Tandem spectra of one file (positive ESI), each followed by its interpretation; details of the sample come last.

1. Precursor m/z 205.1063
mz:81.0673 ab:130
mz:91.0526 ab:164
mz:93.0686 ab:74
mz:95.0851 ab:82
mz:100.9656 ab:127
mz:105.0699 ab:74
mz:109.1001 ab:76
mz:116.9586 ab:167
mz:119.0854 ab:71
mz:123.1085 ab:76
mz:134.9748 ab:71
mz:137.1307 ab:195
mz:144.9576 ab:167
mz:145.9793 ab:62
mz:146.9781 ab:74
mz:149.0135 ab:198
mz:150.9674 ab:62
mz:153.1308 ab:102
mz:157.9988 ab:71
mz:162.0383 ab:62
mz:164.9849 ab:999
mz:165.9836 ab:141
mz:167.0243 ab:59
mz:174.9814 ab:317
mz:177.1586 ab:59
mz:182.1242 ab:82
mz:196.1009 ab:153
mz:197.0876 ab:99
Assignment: By mass alone: 119.0854 C9H11+, 105.0699 C8H9+, 95.0851 C7H11+. No confident formula. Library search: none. Retention time: 545 s.

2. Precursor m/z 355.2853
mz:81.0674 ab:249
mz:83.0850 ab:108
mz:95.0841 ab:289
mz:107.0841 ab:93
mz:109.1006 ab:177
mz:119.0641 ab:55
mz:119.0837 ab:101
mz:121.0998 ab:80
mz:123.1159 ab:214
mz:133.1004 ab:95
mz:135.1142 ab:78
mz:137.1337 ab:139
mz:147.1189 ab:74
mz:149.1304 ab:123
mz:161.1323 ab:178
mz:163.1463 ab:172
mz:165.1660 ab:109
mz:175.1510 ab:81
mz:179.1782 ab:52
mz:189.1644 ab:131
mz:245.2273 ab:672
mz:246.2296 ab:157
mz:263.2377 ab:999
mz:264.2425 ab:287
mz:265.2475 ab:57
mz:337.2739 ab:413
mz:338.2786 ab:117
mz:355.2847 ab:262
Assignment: Composition C21H39O4+; not identified further. A better scan would help confirm this. Retention time: 546 s.

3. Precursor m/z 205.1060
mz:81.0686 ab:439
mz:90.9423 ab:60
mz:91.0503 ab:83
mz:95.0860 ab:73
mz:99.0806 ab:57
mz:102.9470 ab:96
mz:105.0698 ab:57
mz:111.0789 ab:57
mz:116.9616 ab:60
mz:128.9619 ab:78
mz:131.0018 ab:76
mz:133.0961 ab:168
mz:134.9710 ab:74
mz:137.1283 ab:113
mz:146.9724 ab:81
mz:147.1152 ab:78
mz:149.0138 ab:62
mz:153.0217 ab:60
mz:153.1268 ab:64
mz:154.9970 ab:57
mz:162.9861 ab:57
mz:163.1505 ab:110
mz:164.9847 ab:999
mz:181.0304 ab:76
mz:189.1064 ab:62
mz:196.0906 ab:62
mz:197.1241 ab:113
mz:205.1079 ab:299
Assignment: By mass alone: 105.0698 C8H9+, 99.0806 C6H11O+. No confident formula. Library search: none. Retention time: 547 s.

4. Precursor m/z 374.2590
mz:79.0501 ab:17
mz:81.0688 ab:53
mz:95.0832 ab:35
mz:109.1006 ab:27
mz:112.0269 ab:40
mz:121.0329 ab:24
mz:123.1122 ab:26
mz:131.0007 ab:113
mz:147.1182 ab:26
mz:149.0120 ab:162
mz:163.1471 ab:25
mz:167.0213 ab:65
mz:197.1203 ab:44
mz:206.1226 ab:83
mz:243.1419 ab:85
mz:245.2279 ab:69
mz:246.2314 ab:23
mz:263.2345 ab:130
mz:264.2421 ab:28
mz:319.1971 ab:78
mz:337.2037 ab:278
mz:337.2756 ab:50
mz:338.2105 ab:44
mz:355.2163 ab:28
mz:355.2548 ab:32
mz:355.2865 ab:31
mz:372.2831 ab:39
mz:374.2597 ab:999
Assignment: By mass alone: 163.1471 C12H19+, 109.1006 C8H13+. No confident formula. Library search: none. Retention time: 548 s.

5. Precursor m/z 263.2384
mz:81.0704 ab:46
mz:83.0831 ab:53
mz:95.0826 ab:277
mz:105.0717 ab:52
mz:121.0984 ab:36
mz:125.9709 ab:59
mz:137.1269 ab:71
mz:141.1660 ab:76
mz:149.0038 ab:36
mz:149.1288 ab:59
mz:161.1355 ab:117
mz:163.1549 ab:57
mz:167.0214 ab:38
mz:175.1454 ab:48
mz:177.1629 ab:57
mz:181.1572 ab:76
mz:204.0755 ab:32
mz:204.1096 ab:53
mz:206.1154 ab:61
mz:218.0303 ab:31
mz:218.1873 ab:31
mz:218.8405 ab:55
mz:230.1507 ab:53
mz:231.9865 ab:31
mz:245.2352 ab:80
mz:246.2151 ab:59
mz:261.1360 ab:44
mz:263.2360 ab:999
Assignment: Composition C18H31O+; not identified further. A better scan would help confirm this. Retention time: 548 s.

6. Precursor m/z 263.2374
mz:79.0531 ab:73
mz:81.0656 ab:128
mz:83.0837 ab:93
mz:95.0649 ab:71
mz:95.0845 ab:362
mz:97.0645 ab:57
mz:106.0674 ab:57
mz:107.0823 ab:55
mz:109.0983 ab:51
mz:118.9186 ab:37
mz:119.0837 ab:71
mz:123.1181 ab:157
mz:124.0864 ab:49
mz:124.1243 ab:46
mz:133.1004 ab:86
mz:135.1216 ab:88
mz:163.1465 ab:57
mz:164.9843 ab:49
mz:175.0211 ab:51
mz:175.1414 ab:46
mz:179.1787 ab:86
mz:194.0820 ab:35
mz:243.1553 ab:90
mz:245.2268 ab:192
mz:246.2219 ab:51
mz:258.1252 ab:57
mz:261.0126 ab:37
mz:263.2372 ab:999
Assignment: Composition C18H31O+; not identified further. Retention time: 549 s.

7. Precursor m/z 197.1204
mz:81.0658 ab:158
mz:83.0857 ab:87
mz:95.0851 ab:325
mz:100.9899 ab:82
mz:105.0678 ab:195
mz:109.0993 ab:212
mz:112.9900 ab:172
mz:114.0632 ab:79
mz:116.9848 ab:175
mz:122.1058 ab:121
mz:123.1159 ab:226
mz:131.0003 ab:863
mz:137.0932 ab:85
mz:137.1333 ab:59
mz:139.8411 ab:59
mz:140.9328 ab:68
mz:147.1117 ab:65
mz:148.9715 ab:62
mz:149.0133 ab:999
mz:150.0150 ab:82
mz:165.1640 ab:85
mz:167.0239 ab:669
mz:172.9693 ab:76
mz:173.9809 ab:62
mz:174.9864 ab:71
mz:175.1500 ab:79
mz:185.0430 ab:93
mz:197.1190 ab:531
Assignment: By mass alone: 123.1159 C9H15+. No confident formula. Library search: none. Retention time: 550 s.

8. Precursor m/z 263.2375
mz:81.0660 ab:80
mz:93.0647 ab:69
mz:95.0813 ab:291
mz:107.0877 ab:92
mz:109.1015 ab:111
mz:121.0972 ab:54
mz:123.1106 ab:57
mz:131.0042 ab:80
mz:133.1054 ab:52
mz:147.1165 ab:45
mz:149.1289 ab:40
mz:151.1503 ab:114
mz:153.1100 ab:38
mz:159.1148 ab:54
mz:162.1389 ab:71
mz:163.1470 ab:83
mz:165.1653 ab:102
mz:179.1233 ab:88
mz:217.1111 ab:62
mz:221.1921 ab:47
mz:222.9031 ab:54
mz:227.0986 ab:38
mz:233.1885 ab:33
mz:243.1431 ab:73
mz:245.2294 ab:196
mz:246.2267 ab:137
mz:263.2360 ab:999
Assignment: Composition C18H31O+; not identified further. Retention time: 550 s.

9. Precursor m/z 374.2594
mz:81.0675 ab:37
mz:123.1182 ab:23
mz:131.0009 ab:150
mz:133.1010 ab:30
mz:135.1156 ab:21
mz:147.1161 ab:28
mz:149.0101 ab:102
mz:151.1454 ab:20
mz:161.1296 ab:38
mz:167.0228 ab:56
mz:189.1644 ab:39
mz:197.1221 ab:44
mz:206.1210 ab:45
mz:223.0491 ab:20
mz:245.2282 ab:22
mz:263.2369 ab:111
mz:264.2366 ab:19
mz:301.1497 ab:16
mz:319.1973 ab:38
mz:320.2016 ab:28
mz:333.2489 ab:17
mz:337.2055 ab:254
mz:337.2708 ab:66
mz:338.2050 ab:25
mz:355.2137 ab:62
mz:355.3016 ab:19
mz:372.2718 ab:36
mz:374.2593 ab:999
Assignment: By mass alone: 147.1161 C11H15+, 133.1010 C10H13+. No confident formula. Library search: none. Retention time: 551 s.

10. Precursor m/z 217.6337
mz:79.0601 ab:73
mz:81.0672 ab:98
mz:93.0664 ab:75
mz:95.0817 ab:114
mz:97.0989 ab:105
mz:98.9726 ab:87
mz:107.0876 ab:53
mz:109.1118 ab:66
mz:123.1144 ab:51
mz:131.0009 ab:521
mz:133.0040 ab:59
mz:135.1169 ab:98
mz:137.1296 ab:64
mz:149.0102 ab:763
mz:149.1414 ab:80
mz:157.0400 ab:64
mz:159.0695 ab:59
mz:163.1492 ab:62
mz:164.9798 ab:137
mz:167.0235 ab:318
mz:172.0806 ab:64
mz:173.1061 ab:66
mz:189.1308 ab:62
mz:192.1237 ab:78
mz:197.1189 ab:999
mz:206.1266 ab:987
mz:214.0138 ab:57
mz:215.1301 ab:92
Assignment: No confident formula. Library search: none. Retention time: 551 s.

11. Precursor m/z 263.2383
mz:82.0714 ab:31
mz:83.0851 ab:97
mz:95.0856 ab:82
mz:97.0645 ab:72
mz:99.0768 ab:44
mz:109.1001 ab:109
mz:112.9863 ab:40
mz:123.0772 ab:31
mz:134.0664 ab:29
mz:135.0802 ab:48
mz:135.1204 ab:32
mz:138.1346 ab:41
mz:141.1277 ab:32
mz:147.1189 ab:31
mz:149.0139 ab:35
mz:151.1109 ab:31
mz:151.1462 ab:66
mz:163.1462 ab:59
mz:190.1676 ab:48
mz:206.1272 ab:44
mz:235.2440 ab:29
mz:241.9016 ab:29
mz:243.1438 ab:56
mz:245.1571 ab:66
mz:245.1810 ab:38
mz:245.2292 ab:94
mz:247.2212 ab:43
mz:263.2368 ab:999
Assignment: Composition C18H31O+; not identified further. A better scan would help confirm this. Retention time: 551 s.

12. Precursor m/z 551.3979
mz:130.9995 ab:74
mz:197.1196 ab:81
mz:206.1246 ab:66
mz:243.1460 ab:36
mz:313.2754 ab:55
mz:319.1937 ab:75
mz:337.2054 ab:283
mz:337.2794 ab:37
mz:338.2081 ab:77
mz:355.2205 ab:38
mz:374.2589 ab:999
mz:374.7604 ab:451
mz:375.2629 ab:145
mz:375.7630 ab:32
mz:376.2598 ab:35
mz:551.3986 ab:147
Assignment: Best ion formula, uncertain: C31H56N2O4P+. This ion alone may not settle the call. Retention time: 552 s.

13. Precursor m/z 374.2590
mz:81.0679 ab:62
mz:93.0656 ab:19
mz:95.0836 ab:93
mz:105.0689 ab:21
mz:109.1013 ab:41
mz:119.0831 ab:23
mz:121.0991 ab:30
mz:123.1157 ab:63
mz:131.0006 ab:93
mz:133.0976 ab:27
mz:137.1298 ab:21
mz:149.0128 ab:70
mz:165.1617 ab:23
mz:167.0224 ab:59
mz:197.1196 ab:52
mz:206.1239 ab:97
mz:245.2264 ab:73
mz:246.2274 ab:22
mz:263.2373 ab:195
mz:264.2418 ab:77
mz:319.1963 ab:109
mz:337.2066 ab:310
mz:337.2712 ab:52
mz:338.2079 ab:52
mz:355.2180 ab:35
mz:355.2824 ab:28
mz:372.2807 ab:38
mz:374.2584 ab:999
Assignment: By mass alone: 109.1013 C8H13+. No confident formula. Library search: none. Retention time: 553 s.

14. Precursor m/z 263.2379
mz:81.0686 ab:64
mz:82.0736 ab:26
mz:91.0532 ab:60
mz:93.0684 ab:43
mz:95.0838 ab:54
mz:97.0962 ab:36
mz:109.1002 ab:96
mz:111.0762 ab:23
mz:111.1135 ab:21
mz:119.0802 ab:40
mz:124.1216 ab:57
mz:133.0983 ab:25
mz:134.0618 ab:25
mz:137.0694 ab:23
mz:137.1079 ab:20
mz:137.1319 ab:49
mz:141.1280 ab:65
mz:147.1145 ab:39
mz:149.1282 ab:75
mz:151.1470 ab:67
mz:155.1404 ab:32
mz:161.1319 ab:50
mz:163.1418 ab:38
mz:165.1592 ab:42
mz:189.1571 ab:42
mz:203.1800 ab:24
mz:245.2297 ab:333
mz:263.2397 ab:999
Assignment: By mass alone: 161.1319 C12H17+, 137.1319 C10H17+. No confident formula. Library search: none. Retention time: 553 s.

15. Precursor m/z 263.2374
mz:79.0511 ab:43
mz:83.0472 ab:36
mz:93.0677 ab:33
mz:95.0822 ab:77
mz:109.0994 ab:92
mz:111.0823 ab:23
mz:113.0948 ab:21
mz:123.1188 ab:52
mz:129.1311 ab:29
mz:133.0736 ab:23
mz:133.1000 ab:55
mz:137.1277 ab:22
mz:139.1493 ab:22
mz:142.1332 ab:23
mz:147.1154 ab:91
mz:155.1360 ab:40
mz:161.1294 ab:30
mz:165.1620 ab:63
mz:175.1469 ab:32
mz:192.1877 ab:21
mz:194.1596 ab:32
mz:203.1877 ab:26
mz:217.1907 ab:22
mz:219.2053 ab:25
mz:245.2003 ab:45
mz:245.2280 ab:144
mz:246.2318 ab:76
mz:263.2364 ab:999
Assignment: Composition C18H31O+; not identified further. Retention time: 554 s.

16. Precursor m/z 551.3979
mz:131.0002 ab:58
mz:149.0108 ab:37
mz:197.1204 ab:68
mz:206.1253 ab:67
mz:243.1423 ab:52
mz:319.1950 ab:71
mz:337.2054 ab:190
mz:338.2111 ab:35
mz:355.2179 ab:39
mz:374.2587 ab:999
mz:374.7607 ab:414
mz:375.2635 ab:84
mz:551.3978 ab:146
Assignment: Best ion formula, uncertain: C31H56N2O4P+. This ion alone may not settle the call. Retention time: 554 s.

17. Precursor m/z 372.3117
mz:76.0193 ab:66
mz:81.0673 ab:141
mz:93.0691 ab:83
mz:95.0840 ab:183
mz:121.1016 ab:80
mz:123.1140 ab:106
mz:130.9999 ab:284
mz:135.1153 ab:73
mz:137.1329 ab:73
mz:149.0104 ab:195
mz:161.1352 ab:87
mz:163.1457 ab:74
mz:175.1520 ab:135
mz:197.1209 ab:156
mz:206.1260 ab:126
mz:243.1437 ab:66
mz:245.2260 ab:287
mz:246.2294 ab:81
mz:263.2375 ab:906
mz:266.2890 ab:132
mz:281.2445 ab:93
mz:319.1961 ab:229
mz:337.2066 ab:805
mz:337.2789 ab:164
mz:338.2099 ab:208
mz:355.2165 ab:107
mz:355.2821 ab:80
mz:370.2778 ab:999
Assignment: Composition C21H42NO4+; not identified further. A better scan would help confirm this. Some main peaks are unassigned, so the spectrum may be mixed. Retention time: 556 s.

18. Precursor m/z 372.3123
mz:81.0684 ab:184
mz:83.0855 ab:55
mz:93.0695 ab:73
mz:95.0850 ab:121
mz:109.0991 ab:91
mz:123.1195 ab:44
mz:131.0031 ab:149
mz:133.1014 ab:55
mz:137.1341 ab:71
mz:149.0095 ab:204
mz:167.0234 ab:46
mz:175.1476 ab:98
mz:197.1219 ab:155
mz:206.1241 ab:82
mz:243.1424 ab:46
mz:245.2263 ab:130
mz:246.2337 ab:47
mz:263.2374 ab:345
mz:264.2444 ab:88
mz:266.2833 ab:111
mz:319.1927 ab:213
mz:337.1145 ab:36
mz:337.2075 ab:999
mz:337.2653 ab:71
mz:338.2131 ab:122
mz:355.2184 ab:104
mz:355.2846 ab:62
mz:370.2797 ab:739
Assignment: Composition C21H42NO4+; not identified further. A better scan would help confirm this. Some main peaks are unassigned, so the spectrum may be mixed. Retention time: 556 s.

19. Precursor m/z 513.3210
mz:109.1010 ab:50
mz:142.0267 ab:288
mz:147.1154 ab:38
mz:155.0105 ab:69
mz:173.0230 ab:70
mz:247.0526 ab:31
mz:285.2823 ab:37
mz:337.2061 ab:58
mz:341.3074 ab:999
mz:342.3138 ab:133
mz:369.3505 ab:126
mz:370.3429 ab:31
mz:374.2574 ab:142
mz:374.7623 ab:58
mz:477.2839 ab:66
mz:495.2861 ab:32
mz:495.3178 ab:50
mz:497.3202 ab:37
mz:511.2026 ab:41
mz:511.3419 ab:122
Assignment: Best ion formula, uncertain: C24H50O9P+. Retention time: 559 s.

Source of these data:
Organism: Mus musculus
Acquired on: maXis
Preparation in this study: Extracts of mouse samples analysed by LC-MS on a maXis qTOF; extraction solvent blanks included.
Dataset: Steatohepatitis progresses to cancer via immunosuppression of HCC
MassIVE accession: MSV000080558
